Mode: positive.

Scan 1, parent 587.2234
++++ >50% at m/z 106.0653 [C7H8N+], 147.0443 [C9H7O2+], 177.0548 [C10H9O3+].
+++ 15-50% at m/z 70.0655 [C4H8N+], 86.0966 [C5H12N+], 145.0286 [C9H5O2+], 160.0428, 180.1022 [C10H14NO2+], 218.1027 [C9H16NO5+], 331.1871 [C15H27N2O6+].
Result: C29H35N2O11+; most likely C29H34N2O11 as [M+H]+. No structure assigned. A better scan would help confirm this. (p = 0.87). Retention time: 2.8 min.

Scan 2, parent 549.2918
++++ >50% at m/z 116.0708 [C5H10NO2+], 146.0814 [C6H12NO3+].
+++ 15-50% at m/z 86.0966 [C5H12N+], 100.0758 [C5H10NO+], 120.0810 [C8H10N+], 259.1656 [C12H23N2O4+], 263.1394 [C14H19N2O3+], 287.1604 [C13H23N2O5+].
++ 4-15% at m/z 70.0655 [C4H8N+], 264.1429.
Result: Tentative composition C27H41N4O8+. (p = 0.63). Retention time: 2.8 min.

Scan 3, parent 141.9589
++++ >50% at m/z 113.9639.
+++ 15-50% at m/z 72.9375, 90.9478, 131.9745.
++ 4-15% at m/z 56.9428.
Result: Reads as inorganic or metal-containing ion. (p = 0.80). Retention time: 2.8 min.

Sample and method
Species: Mus musculus
MS platform: Q Exactive
Method: C18 positive mode DDA Q Exactive
Material: feces
Dataset: Maternal Infant Mouse Antibiotics
Keywords: antibiotics, milk
Repository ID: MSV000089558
